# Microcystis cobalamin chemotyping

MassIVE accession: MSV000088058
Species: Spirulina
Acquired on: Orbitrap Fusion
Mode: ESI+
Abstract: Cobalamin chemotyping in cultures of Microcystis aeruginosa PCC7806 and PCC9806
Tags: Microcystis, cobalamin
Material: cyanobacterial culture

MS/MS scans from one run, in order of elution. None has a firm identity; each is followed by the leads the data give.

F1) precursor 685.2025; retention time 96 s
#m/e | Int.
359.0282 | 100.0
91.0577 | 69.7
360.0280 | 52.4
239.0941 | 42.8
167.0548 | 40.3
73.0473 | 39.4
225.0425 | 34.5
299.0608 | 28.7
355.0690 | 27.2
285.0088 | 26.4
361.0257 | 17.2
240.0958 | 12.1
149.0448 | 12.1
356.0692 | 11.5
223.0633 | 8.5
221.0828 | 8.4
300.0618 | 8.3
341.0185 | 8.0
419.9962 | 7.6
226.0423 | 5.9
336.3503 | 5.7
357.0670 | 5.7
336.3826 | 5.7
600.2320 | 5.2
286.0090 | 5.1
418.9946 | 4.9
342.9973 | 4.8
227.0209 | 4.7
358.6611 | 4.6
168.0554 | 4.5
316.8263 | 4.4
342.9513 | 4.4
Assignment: Reads as siloxane background ion.

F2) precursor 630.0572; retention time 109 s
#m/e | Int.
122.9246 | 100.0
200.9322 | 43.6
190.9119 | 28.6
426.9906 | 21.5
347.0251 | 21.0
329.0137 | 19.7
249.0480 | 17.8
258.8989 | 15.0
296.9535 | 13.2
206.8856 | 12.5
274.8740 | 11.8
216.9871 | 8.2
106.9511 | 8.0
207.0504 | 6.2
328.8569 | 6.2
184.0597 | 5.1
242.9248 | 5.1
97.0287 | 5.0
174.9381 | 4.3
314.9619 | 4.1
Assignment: Reads as inorganic or metal-containing ion.

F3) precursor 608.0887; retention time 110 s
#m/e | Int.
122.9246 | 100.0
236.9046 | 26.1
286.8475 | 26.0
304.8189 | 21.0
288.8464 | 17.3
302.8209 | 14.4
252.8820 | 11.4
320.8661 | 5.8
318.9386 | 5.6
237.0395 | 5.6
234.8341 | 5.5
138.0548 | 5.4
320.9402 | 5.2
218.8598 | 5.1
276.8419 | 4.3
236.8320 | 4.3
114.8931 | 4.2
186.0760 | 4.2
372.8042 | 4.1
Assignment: Reads as inorganic or metal-containing ion.

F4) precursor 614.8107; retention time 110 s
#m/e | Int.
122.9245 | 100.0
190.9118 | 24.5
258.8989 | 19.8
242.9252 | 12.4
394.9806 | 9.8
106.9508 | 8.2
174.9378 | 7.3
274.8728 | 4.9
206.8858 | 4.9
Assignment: Reads as inorganic or metal-containing ion.

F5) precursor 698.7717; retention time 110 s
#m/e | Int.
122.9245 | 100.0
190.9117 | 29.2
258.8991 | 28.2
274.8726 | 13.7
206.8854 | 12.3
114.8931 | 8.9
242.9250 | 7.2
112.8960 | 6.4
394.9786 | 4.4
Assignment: Reads as inorganic or metal-containing ion.

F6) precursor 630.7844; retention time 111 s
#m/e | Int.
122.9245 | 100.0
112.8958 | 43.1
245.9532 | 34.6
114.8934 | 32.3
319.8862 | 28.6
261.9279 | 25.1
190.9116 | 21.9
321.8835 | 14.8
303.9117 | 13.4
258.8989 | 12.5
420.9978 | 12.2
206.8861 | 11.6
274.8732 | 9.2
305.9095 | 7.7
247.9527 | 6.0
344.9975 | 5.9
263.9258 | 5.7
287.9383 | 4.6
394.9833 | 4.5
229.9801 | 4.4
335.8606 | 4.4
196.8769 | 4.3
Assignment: Reads as inorganic or metal-containing ion.

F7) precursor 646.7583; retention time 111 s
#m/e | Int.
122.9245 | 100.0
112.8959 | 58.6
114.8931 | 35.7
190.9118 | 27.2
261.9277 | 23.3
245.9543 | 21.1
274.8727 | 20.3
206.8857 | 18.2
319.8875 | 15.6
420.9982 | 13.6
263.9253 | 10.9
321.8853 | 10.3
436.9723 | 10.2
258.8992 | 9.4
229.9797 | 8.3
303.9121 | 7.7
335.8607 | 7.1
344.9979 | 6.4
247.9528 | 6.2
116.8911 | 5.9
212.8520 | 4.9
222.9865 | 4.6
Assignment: Reads as inorganic or metal-containing ion.

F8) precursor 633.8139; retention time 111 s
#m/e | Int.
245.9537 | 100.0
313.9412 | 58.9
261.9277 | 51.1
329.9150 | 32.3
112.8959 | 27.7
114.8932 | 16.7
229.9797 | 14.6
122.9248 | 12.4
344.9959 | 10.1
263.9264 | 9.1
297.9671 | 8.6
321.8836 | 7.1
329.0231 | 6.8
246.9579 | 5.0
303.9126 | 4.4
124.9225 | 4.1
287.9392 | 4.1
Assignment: Reads as inorganic or metal-containing ion.
